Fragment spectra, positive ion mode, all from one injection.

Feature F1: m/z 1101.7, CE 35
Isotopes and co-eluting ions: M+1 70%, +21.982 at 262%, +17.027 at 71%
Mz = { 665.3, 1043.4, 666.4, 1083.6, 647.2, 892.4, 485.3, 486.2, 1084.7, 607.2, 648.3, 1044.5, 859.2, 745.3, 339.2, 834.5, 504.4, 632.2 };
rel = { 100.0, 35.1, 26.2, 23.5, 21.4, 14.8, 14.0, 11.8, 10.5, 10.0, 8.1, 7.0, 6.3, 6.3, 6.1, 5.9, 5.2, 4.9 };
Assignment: Best ion formula, uncertain: C60H93N8O11+. Class: Peptidomimetics. Retention 11.6 min.

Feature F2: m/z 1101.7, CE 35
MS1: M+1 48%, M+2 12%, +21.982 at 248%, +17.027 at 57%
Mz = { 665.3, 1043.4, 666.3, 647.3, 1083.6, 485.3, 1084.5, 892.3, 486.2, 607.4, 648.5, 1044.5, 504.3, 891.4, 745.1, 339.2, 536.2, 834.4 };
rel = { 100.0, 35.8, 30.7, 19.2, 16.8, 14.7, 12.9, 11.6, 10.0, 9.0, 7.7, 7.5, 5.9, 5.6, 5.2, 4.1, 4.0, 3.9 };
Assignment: Tentatively Aureobasidin A, CCC(C)C1NC(=O)C2CCCN2C(=O)C(Cc2ccccc2)N(C)C(=O)C(Cc2ccccc2)NC(=O)C(C(C)C)N(C)C(=O)C(C(C)CC)OC(=O)C(C(C)(C)O)N(C)C(=O)C(CC(C)C)NC(=O)C(C(C)C)N(C)C1=O or a related isomer (C60H92N8O11, [M+H]+). Retention 11.2 min.

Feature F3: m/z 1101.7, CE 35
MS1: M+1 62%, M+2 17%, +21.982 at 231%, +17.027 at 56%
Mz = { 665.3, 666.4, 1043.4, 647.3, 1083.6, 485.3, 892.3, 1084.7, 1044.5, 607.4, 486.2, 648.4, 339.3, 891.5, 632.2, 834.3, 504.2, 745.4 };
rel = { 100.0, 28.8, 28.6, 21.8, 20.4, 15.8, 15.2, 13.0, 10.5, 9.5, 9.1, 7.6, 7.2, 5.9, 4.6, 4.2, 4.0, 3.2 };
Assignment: Tentatively Aureobasidin A, CCC(C)C1NC(=O)C2CCCN2C(=O)C(Cc2ccccc2)N(C)C(=O)C(Cc2ccccc2)NC(=O)C(C(C)C)N(C)C(=O)C(C(C)CC)OC(=O)C(C(C)(C)O)N(C)C(=O)C(CC(C)C)NC(=O)C(C(C)C)N(C)C1=O or a related isomer (C60H92N8O11, [M+H]+). Retention 11.0 min.
Structure candidates for C60H92N8O11 [M+H]+, most likely first: Aureobasidin A, CCC(C)C1NC(=O)C2CCCN2C(=O)C(Cc2ccccc2)N(C)C(=O)C(Cc2ccccc2)NC(=O)C(C(C)C)N(C)C(=O)C(C(C)CC)OC(=O)C(C(C)(C)O)N(C)C(=O)C(CC(C)C)NC(=O)C(C(C)C)N(C)C1=O (32%); not listed (68%)

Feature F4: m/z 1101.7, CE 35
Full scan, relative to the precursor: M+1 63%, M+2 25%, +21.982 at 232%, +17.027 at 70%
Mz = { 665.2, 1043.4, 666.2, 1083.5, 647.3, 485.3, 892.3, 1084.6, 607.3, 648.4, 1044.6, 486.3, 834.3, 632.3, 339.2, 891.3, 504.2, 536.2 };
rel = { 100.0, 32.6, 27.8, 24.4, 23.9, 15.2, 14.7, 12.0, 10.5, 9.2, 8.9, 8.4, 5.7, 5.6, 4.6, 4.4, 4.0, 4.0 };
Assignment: Tentatively Aureobasidin A, CCC(C)C1NC(=O)C2CCCN2C(=O)C(Cc2ccccc2)N(C)C(=O)C(Cc2ccccc2)NC(=O)C(C(C)C)N(C)C(=O)C(C(C)CC)OC(=O)C(C(C)(C)O)N(C)C(=O)C(CC(C)C)NC(=O)C(C(C)C)N(C)C1=O or a related isomer (C60H92N8O11, [M+H]+). Retention 11.3 min.
Structure candidates for C60H92N8O11 [M+H]+, most likely first: Aureobasidin A, CCC(C)C1NC(=O)C2CCCN2C(=O)C(Cc2ccccc2)N(C)C(=O)C(Cc2ccccc2)NC(=O)C(C(C)C)N(C)C(=O)C(C(C)CC)OC(=O)C(C(C)(C)O)N(C)C(=O)C(CC(C)C)NC(=O)C(C(C)C)N(C)C1=O (56%); not listed (44%)

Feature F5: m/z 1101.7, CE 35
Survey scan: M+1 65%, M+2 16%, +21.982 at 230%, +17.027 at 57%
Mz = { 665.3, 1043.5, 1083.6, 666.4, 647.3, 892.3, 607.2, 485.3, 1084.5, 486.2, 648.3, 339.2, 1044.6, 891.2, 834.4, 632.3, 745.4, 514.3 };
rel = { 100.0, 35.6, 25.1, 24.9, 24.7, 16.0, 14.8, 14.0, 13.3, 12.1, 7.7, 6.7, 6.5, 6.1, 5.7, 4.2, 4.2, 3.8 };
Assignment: Tentatively Aureobasidin A, CCC(C)C1NC(=O)C2CCCN2C(=O)C(Cc2ccccc2)N(C)C(=O)C(Cc2ccccc2)NC(=O)C(C(C)C)N(C)C(=O)C(C(C)CC)OC(=O)C(C(C)(C)O)N(C)C(=O)C(CC(C)C)NC(=O)C(C(C)C)N(C)C1=O or a related isomer (C60H92N8O11, [M+H]+). Retention 11.7 min.

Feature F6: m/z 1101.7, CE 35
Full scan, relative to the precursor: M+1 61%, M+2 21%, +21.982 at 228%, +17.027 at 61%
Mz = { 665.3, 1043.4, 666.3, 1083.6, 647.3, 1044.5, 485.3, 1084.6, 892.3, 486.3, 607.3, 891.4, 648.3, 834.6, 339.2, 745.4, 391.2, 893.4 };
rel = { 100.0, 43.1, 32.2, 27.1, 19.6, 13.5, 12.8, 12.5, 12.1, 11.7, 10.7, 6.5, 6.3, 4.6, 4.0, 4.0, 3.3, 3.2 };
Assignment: Tentatively Aureobasidin A, CCC(C)C1NC(=O)C2CCCN2C(=O)C(Cc2ccccc2)N(C)C(=O)C(Cc2ccccc2)NC(=O)C(C(C)C)N(C)C(=O)C(C(C)CC)OC(=O)C(C(C)(C)O)N(C)C(=O)C(CC(C)C)NC(=O)C(C(C)C)N(C)C1=O or a related isomer (C60H92N8O11, [M+H]+). Retention 11.6 min.

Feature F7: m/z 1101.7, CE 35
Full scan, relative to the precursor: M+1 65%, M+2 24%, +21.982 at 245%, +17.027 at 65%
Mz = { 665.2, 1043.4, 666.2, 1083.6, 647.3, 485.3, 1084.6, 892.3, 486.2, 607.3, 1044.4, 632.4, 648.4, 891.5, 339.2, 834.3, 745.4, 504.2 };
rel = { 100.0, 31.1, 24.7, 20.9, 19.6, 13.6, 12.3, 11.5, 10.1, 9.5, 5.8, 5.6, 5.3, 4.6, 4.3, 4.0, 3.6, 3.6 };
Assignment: Tentatively Aureobasidin A, CCC(C)C1NC(=O)C2CCCN2C(=O)C(Cc2ccccc2)N(C)C(=O)C(Cc2ccccc2)NC(=O)C(C(C)C)N(C)C(=O)C(C(C)CC)OC(=O)C(C(C)(C)O)N(C)C(=O)C(CC(C)C)NC(=O)C(C(C)C)N(C)C1=O or a related isomer (C60H92N8O11, [M+H]+). Retention 11.6 min.
Structure candidates for C60H92N8O11 [M+H]+, most likely first: Aureobasidin A, CCC(C)C1NC(=O)C2CCCN2C(=O)C(Cc2ccccc2)N(C)C(=O)C(Cc2ccccc2)NC(=O)C(C(C)C)N(C)C(=O)C(C(C)CC)OC(=O)C(C(C)(C)O)N(C)C(=O)C(CC(C)C)NC(=O)C(C(C)C)N(C)C1=O (56%); not listed (44%)

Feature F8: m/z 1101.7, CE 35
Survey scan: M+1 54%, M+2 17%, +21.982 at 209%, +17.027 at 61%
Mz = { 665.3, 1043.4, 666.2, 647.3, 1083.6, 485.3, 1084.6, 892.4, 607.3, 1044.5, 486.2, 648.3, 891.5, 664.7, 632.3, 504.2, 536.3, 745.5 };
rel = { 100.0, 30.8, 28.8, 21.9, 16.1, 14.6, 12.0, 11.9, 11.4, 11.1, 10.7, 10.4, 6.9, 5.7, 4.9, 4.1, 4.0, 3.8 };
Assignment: Tentatively Aureobasidin A, CCC(C)C1NC(=O)C2CCCN2C(=O)C(Cc2ccccc2)N(C)C(=O)C(Cc2ccccc2)NC(=O)C(C(C)C)N(C)C(=O)C(C(C)CC)OC(=O)C(C(C)(C)O)N(C)C(=O)C(CC(C)C)NC(=O)C(C(C)C)N(C)C1=O or a related isomer (C60H92N8O11, [M+H]+). Retention 11.4 min.
Structure candidates for C60H92N8O11 [M+H]+, most likely first: Aureobasidin A, CCC(C)C1NC(=O)C2CCCN2C(=O)C(Cc2ccccc2)N(C)C(=O)C(Cc2ccccc2)NC(=O)C(C(C)C)N(C)C(=O)C(C(C)CC)OC(=O)C(C(C)(C)O)N(C)C(=O)C(CC(C)C)NC(=O)C(C(C)C)N(C)C1=O (56%); not listed (44%)

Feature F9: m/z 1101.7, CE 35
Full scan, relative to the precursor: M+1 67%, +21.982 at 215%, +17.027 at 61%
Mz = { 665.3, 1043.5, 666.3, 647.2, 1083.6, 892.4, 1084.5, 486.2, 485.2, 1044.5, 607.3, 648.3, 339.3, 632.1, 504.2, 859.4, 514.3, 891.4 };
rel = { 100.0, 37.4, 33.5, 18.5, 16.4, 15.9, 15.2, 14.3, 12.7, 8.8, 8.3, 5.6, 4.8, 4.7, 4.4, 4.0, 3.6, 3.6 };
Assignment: Best ion formula, uncertain: C60H93N8O11+. Retention 11.2 min.
Structure candidates for C60H92N8O11 [M+H]+, most likely first: Aureobasidin A, CCC(C)C1NC(=O)C2CCCN2C(=O)C(Cc2ccccc2)N(C)C(=O)C(Cc2ccccc2)NC(=O)C(C(C)C)N(C)C(=O)C(C(C)CC)OC(=O)C(C(C)(C)O)N(C)C(=O)C(CC(C)C)NC(=O)C(C(C)C)N(C)C1=O (9%); CCC(C)C1OC(=O)C(C(C)(C)O)N(C)C(=O)C(CC(C)C)NC(=O)C(C(C)C)N(C)C(=O)C(CC(C)C)NC(=O)C2CCCN2C(=O)C(Cc2ccccc2)N(C)C(=O)C(Cc2ccccc2)NC(=O)C(C(C)C)N(C)C1=O (3%); not listed (88%)

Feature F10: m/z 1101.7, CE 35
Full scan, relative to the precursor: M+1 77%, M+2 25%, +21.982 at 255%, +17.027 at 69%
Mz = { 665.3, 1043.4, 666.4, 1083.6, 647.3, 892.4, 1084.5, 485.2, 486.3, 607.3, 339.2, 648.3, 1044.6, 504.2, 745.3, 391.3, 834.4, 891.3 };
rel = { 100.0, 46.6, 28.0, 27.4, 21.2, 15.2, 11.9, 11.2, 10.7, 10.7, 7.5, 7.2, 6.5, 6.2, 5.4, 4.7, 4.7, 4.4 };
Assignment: Tentatively Aureobasidin A, CCC(C)C1NC(=O)C2CCCN2C(=O)C(Cc2ccccc2)N(C)C(=O)C(Cc2ccccc2)NC(=O)C(C(C)C)N(C)C(=O)C(C(C)CC)OC(=O)C(C(C)(C)O)N(C)C(=O)C(CC(C)C)NC(=O)C(C(C)C)N(C)C1=O or a related isomer (C60H92N8O11, [M+H]+). Retention 11.2 min.
Structure candidates for C60H92N8O11 [M+H]+, most likely first: Aureobasidin A, CCC(C)C1NC(=O)C2CCCN2C(=O)C(Cc2ccccc2)N(C)C(=O)C(Cc2ccccc2)NC(=O)C(C(C)C)N(C)C(=O)C(C(C)CC)OC(=O)C(C(C)(C)O)N(C)C(=O)C(CC(C)C)NC(=O)C(C(C)C)N(C)C1=O (56%); not listed (44%)

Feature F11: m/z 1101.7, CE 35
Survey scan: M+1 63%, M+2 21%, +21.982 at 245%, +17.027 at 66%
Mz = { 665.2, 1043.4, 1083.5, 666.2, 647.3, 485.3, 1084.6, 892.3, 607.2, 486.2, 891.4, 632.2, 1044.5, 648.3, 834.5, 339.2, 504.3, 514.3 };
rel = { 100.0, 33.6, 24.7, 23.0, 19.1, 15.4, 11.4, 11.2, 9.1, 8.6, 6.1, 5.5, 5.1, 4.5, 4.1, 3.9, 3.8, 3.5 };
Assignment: Tentatively Aureobasidin A, CCC(C)C1NC(=O)C2CCCN2C(=O)C(Cc2ccccc2)N(C)C(=O)C(Cc2ccccc2)NC(=O)C(C(C)C)N(C)C(=O)C(C(C)CC)OC(=O)C(C(C)(C)O)N(C)C(=O)C(CC(C)C)NC(=O)C(C(C)C)N(C)C1=O or a related isomer (C60H92N8O11, [M+H]+). Retention 11.4 min.
Structure candidates for C60H92N8O11 [M+H]+, most likely first: Aureobasidin A, CCC(C)C1NC(=O)C2CCCN2C(=O)C(Cc2ccccc2)N(C)C(=O)C(Cc2ccccc2)NC(=O)C(C(C)C)N(C)C(=O)C(C(C)CC)OC(=O)C(C(C)(C)O)N(C)C(=O)C(CC(C)C)NC(=O)C(C(C)C)N(C)C1=O (62%); not listed (38%)

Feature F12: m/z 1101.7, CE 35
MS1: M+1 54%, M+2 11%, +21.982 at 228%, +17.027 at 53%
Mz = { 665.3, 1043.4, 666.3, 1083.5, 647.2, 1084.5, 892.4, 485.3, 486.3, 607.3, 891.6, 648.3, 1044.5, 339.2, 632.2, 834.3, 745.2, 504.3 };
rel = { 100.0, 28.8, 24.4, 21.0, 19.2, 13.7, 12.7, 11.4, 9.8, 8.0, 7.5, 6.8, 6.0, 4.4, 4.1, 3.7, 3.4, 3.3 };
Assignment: Tentatively Aureobasidin A, CCC(C)C1NC(=O)C2CCCN2C(=O)C(Cc2ccccc2)N(C)C(=O)C(Cc2ccccc2)NC(=O)C(C(C)C)N(C)C(=O)C(C(C)CC)OC(=O)C(C(C)(C)O)N(C)C(=O)C(CC(C)C)NC(=O)C(C(C)C)N(C)C1=O or a related isomer (C60H92N8O11, [M+H]+). Retention 11.5 min.
Structure candidates for C60H92N8O11 [M+H]+, most likely first: Aureobasidin A, CCC(C)C1NC(=O)C2CCCN2C(=O)C(Cc2ccccc2)N(C)C(=O)C(Cc2ccccc2)NC(=O)C(C(C)C)N(C)C(=O)C(C(C)CC)OC(=O)C(C(C)(C)O)N(C)C(=O)C(CC(C)C)NC(=O)C(C(C)C)N(C)C1=O (56%); not listed (44%)

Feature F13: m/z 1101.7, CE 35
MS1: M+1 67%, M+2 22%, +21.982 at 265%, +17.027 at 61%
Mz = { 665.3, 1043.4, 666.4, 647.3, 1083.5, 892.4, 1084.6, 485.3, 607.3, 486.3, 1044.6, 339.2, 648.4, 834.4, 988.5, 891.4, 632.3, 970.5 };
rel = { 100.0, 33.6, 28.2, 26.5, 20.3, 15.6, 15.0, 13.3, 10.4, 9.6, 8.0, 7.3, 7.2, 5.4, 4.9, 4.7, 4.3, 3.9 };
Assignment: Tentatively Aureobasidin A, CCC(C)C1NC(=O)C2CCCN2C(=O)C(Cc2ccccc2)N(C)C(=O)C(Cc2ccccc2)NC(=O)C(C(C)C)N(C)C(=O)C(C(C)CC)OC(=O)C(C(C)(C)O)N(C)C(=O)C(CC(C)C)NC(=O)C(C(C)C)N(C)C1=O or a related isomer (C60H92N8O11, [M+H]+). Retention 11.0 min.
Structure candidates for C60H92N8O11 [M+H]+, most likely first: Aureobasidin A, CCC(C)C1NC(=O)C2CCCN2C(=O)C(Cc2ccccc2)N(C)C(=O)C(Cc2ccccc2)NC(=O)C(C(C)C)N(C)C(=O)C(C(C)CC)OC(=O)C(C(C)(C)O)N(C)C(=O)C(CC(C)C)NC(=O)C(C(C)C)N(C)C1=O (56%); not listed (44%)

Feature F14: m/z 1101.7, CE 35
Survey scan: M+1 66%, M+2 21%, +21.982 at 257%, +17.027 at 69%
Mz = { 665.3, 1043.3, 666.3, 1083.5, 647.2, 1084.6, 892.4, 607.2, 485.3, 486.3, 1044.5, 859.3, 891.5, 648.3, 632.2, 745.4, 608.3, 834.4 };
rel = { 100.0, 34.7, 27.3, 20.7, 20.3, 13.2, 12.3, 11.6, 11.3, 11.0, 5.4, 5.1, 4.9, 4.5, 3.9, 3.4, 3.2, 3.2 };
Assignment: Tentatively Aureobasidin A, CCC(C)C1NC(=O)C2CCCN2C(=O)C(Cc2ccccc2)N(C)C(=O)C(Cc2ccccc2)NC(=O)C(C(C)C)N(C)C(=O)C(C(C)CC)OC(=O)C(C(C)(C)O)N(C)C(=O)C(CC(C)C)NC(=O)C(C(C)C)N(C)C1=O or a related isomer (C60H92N8O11, [M+H]+). Retention 11.5 min.
Structure candidates for C60H92N8O11 [M+H]+, most likely first: Aureobasidin A, CCC(C)C1NC(=O)C2CCCN2C(=O)C(Cc2ccccc2)N(C)C(=O)C(Cc2ccccc2)NC(=O)C(C(C)C)N(C)C(=O)C(C(C)CC)OC(=O)C(C(C)(C)O)N(C)C(=O)C(CC(C)C)NC(=O)C(C(C)C)N(C)C1=O (56%); not listed (44%)

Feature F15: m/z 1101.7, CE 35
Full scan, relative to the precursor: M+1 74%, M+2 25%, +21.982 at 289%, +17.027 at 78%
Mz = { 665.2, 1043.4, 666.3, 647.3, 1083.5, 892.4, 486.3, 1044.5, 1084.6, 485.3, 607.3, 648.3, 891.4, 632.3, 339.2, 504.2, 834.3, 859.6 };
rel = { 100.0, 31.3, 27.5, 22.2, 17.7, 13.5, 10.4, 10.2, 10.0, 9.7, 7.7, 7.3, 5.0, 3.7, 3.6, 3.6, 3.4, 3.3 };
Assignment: Tentatively Aureobasidin A, CCC(C)C1NC(=O)C2CCCN2C(=O)C(Cc2ccccc2)N(C)C(=O)C(Cc2ccccc2)NC(=O)C(C(C)C)N(C)C(=O)C(C(C)CC)OC(=O)C(C(C)(C)O)N(C)C(=O)C(CC(C)C)NC(=O)C(C(C)C)N(C)C1=O or a related isomer (C60H92N8O11, [M+H]+). Retention 11.4 min.
Structure candidates for C60H92N8O11 [M+H]+, most likely first: Aureobasidin A, CCC(C)C1NC(=O)C2CCCN2C(=O)C(Cc2ccccc2)N(C)C(=O)C(Cc2ccccc2)NC(=O)C(C(C)C)N(C)C(=O)C(C(C)CC)OC(=O)C(C(C)(C)O)N(C)C(=O)C(CC(C)C)NC(=O)C(C(C)C)N(C)C1=O (56%); not listed (44%)

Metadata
Instrument: LTQ-FT (Thermo Fisher Scientific)
This injection: blank or medium control
Data set: Arabidopsis thaliana leaf metabolite analysis
